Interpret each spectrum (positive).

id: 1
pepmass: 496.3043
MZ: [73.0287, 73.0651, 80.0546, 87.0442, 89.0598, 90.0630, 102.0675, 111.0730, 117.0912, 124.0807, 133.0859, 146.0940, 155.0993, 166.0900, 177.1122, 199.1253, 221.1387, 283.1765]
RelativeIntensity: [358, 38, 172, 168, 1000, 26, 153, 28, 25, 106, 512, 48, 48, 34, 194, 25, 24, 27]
annotation: ["C3H5O2+", null, null, "C4H7O2+", null, null, null, null, null, null, null, "C8H13NNa+", null, null, null, null, null, null]
-> Ion formula probably C28H43NNaO5+. This ion alone may not settle the call. Confidence 0.51. Elutes at 2.3 min.

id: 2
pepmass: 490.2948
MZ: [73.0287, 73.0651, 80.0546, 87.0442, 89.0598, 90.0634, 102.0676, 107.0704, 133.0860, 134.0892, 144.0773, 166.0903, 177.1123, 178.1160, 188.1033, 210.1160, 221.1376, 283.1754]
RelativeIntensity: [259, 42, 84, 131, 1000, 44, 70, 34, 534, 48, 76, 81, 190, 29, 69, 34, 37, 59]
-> By mass alone: 144.0773 C5H10N3O2+, 89.0598 C4H9O2+, 87.0442 C4H7O2+, 73.0287 C3H5O2+. Possible markers: 89.0598 (polyethylene glycol unit). Formula candidates: C23H44N3O6S+ (score 0.16, explains 77%). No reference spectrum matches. Elutes at 2.3 min.

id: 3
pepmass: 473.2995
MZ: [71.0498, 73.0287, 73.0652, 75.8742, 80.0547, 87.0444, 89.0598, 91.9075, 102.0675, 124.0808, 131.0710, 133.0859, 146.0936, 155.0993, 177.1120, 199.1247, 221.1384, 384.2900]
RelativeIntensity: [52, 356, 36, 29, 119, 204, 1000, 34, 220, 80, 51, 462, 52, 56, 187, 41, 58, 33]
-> By mass alone: 89.0598 C4H9O2+, 87.0444 C4H7O2+, 73.0287 C3H5O2+. Possible markers: 89.0598 (polyethylene glycol unit). No formula scored well. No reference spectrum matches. Elutes at 2.3 min.

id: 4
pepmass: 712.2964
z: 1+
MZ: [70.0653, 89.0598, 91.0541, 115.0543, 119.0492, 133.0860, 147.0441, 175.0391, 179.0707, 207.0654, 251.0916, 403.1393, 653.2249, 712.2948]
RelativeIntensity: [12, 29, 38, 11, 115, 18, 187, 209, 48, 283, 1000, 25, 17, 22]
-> Formula candidates: C37H46NO13+ (score 0.38, explains 100%). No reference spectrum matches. Elutes at 2.3 min.

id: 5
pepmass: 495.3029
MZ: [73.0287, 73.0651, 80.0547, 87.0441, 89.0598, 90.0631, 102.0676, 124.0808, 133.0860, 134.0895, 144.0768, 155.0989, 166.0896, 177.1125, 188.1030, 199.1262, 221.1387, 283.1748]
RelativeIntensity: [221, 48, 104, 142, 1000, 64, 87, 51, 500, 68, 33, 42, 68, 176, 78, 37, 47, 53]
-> By mass alone: 89.0598 C4H9O2+, 87.0441 C4H7O2+, 73.0287 C3H5O2+. Possible markers: 89.0598 (polyethylene glycol unit). Formula candidates: C21H43N4O9+ (score 0.09, explains 71%). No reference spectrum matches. Elutes at 2.3 min.

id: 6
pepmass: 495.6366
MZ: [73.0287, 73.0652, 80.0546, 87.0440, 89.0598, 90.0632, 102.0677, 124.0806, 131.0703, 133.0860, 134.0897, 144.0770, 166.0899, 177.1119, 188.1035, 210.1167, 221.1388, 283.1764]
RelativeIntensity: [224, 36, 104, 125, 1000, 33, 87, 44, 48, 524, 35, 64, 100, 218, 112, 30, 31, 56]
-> By mass alone: 144.0770 C5H10N3O2+, 89.0598 C4H9O2+, 87.0440 C4H7O2+, 73.0287 C3H5O2+. Possible markers: 89.0598 (polyethylene glycol unit). No formula scored well. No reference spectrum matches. Elutes at 2.3 min.

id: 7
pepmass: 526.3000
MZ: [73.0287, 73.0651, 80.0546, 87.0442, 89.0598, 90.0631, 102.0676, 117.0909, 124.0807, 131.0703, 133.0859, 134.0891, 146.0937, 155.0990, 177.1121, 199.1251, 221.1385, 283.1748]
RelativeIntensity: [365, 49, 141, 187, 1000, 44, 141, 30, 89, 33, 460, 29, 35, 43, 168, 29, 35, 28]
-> By mass alone: 89.0598 C4H9O2+, 87.0442 C4H7O2+, 73.0287 C3H5O2+. Possible markers: 89.0598 (polyethylene glycol unit). No formula scored well. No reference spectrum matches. Elutes at 2.3 min.

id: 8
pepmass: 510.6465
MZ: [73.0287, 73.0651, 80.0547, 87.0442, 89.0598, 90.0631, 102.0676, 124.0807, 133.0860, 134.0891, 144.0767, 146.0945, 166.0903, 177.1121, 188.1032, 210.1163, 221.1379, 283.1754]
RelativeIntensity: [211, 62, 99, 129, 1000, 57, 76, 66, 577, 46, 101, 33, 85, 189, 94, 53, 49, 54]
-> By mass alone: 144.0767 C5H10N3O2+, 89.0598 C4H9O2+, 87.0442 C4H7O2+, 73.0651 C4H9O+, 73.0287 C3H5O2+. Possible markers: 89.0598 (polyethylene glycol unit). No formula scored well. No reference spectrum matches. Elutes at 2.3 min.

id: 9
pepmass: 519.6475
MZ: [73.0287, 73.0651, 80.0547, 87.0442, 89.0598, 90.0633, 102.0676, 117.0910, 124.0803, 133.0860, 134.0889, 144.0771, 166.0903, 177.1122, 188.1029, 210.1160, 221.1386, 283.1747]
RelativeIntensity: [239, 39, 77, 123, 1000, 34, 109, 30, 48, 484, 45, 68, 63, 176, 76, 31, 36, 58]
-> By mass alone: 144.0771 C5H10N3O2+, 89.0598 C4H9O2+, 87.0442 C4H7O2+, 73.0287 C3H5O2+. Possible markers: 89.0598 (polyethylene glycol unit). No formula scored well. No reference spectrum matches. Elutes at 2.3 min.

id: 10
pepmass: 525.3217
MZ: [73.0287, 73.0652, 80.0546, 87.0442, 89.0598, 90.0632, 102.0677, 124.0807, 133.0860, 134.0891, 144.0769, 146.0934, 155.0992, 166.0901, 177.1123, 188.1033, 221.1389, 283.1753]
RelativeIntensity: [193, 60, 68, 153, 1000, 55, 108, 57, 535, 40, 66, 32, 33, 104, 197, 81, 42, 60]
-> By mass alone: 144.0769 C5H10N3O2+, 89.0598 C4H9O2+, 87.0442 C4H7O2+, 73.0652 C4H9O+, 73.0287 C3H5O2+. Possible markers: 89.0598 (polyethylene glycol unit). No formula scored well. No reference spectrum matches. Elutes at 2.3 min.

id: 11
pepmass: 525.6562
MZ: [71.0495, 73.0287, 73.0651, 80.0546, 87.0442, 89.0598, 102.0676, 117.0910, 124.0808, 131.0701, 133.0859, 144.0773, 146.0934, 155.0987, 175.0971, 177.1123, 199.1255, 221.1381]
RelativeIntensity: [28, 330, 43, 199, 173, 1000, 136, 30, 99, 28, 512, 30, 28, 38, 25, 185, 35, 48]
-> By mass alone: 89.0598 C4H9O2+, 87.0442 C4H7O2+, 73.0287 C3H5O2+. Possible markers: 89.0598 (polyethylene glycol unit). No formula scored well. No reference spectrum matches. Elutes at 2.3 min.

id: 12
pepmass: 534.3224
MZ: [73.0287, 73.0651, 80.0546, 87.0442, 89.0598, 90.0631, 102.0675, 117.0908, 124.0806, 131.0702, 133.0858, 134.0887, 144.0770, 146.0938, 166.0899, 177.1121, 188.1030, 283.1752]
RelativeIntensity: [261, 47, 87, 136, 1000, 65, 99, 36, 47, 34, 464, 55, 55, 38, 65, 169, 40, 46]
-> By mass alone: 144.0770 C5H10N3O2+, 89.0598 C4H9O2+, 87.0442 C4H7O2+, 73.0287 C3H5O2+. Possible markers: 89.0598 (polyethylene glycol unit). No formula scored well. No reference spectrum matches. Elutes at 2.3 min.

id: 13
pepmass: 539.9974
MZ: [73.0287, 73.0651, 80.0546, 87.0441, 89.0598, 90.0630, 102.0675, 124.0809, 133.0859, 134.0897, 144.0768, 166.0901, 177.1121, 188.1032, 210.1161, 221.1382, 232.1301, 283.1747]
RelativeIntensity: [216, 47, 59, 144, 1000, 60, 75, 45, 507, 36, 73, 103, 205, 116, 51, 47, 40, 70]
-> By mass alone: 144.0768 C5H10N3O2+, 89.0598 C4H9O2+, 87.0441 C4H7O2+, 73.0287 C3H5O2+. Possible markers: 89.0598 (polyethylene glycol unit). No formula scored well. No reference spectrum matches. Elutes at 2.3 min.

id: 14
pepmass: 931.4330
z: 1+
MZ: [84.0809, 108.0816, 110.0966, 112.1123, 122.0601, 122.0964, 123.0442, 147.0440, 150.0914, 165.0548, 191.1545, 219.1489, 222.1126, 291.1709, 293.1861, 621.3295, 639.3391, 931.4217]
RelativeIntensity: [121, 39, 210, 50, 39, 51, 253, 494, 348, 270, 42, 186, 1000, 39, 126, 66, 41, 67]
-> By mass alone: 150.0914 C9H12NO+, 123.0442 C7H7O2+, 122.0964 C8H12N+, 112.1123 C7H14N+, 110.0966 C7H12N+, 84.0809 C5H10N+. No formula scored well. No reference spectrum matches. Elutes at 2.3 min.

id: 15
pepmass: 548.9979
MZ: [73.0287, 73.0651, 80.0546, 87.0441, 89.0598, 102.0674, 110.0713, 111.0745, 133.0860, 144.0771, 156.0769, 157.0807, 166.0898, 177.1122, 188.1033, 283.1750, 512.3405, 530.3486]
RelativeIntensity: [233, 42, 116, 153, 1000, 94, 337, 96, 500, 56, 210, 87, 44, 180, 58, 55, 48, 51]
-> By mass alone: 156.0769 C6H10N3O2+, 144.0771 C5H10N3O2+, 110.0713 C5H8N3+, 89.0598 C4H9O2+, 87.0441 C4H7O2+, 73.0287 C3H5O2+. Possible markers: 110.0713 (histidine immonium), 89.0598 (polyethylene glycol unit). No formula scored well. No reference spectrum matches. Elutes at 2.3 min.

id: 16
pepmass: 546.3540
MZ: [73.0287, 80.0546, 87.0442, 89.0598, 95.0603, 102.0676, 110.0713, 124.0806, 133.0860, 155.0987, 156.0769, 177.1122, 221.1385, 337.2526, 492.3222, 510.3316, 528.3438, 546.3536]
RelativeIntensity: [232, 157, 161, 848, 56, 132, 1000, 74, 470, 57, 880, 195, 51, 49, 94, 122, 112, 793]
annotation: ["C3H5O2+", null, "C4H7O2+", null, "C5H7N2+", null, "C5H8N3+", null, null, null, "C6H10N3O2+", null, null, "C24H33O+", "C30H42N3O3+", "C30H44N3O4+", "C30H46N3O5+", "C30H48N3O6+ (precursor)"]
-> Likely His-CA, CC(CCC(=O)NC(Cc1cnc[nH]1)C(=O)O)C1CCC2C3C(O)CC4CC(O)CCC4(C)C3CC(O)C12C or a close isomer (C30H47N3O6, [M+H]+). Confidence 0.80. Elutes at 2.3 min.

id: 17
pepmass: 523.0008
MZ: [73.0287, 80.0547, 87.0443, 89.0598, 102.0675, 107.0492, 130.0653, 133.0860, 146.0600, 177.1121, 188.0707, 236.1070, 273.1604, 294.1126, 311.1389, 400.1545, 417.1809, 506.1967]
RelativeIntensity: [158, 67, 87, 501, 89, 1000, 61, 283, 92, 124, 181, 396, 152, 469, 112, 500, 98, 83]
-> By mass alone: 130.0653 C9H8N+, 107.0492 C7H7O+, 89.0598 C4H9O2+, 87.0443 C4H7O2+, 73.0287 C3H5O2+. Possible markers: 89.0598 (polyethylene glycol unit). No formula scored well. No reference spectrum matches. Elutes at 2.4 min.

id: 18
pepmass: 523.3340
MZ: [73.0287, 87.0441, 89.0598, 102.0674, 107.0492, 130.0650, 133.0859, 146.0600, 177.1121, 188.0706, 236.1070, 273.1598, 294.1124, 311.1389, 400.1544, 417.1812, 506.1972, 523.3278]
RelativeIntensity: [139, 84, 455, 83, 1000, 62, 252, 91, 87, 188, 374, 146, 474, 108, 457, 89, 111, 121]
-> By mass alone: 130.0650 C9H8N+, 107.0492 C7H7O+, 89.0598 C4H9O2+, 87.0441 C4H7O2+, 73.0287 C3H5O2+. Possible markers: 89.0598 (polyethylene glycol unit). No formula scored well. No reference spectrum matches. Elutes at 2.4 min.

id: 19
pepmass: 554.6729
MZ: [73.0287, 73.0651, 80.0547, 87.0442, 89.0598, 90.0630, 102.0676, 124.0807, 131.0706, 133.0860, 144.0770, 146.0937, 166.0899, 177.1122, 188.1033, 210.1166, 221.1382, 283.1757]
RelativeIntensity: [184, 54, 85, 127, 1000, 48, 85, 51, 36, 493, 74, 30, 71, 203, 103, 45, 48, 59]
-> By mass alone: 144.0770 C5H10N3O2+, 89.0598 C4H9O2+, 87.0442 C4H7O2+, 73.0651 C4H9O+, 73.0287 C3H5O2+. Possible markers: 89.0598 (polyethylene glycol unit). No formula scored well. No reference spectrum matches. Elutes at 2.4 min.

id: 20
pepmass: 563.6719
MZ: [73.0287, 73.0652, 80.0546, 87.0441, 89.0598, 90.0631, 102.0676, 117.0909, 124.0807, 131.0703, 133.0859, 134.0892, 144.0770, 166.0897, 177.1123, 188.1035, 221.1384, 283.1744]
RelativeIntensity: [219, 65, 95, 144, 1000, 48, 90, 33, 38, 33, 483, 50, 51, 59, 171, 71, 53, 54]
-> By mass alone: 144.0770 C5H10N3O2+, 89.0598 C4H9O2+, 87.0441 C4H7O2+, 73.0652 C4H9O+, 73.0287 C3H5O2+. Possible markers: 89.0598 (polyethylene glycol unit). No formula scored well. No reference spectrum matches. Elutes at 2.4 min.

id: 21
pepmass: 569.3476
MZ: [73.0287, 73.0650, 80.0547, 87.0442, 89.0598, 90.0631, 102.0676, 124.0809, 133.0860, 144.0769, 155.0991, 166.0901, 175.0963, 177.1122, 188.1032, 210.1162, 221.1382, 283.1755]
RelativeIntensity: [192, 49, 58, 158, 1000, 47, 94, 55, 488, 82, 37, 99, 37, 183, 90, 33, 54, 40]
annotation: ["C3H5O2+", "C4H9O+", null, "C4H7O2+", null, null, null, null, null, null, null, null, null, null, null, null, null, null]
-> Ion formula probably C34H49O7+. This ion alone may not settle the call. Confidence 0.63. Elutes at 2.4 min.

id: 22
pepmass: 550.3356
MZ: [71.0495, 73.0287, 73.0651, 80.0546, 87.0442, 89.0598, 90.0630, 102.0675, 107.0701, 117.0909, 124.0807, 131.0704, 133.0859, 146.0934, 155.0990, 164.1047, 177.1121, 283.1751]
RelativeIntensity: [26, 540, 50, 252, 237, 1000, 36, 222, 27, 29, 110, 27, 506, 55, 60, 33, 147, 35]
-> By mass alone: 89.0598 C4H9O2+, 87.0442 C4H7O2+, 73.0287 C3H5O2+. Possible markers: 89.0598 (polyethylene glycol unit). Formula candidates: C28H49NNaO8+ (score 0.16, explains 79%). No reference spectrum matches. Elutes at 2.4 min.

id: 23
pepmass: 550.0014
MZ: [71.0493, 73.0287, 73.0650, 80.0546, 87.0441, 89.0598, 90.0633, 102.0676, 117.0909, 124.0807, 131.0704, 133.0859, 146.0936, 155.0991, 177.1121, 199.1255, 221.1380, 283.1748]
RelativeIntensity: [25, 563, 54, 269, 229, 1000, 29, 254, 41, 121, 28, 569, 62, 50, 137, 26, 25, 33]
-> By mass alone: 89.0598 C4H9O2+, 87.0441 C4H7O2+, 73.0650 C4H9O+, 73.0287 C3H5O2+. Possible markers: 89.0598 (polyethylene glycol unit). No formula scored well. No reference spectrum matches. Elutes at 2.4 min.

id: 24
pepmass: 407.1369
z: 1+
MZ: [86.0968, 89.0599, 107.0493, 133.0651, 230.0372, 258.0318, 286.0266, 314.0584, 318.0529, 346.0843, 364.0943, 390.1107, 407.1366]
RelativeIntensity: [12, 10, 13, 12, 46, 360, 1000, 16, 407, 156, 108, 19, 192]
annotation: [null, null, null, null, "C13H9ClNO+", "C14H9ClNO2+", null, null, "C16H13ClNO4+", "C18H17ClNO4+", "C18H19ClNO5+", null, "C20H24ClN2O5+ (precursor)"]
-> Ion formula C20H24ClN2O5+; adduct and structure open. Confidence 0.99. Elutes at 2.4 min.

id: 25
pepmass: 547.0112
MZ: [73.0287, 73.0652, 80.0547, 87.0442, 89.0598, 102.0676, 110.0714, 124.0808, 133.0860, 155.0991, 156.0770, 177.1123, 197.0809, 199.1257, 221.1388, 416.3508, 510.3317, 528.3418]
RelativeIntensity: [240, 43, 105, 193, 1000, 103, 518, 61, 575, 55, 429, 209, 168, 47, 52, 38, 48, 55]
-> By mass alone: 156.0770 C6H10N3O2+, 110.0714 C5H8N3+, 89.0598 C4H9O2+, 87.0442 C4H7O2+, 73.0287 C3H5O2+. Possible markers: 110.0714 (histidine immonium), 89.0598 (polyethylene glycol unit). No formula scored well. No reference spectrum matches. Elutes at 2.4 min.

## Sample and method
The study covers: Homo sapiens, Solanum lycopersicum
Acquired on: Q Exactive
Preparation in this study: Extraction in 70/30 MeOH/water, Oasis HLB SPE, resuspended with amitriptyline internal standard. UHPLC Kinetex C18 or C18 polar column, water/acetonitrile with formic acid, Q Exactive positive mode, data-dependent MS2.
Group: mixture percent fecal 1_fecal 2_tomato_serum: 40_20_20_20
Extract: 70/30 methanol/water, SPE
Method: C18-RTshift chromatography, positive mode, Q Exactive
Material: mixture of extracts
Dataset: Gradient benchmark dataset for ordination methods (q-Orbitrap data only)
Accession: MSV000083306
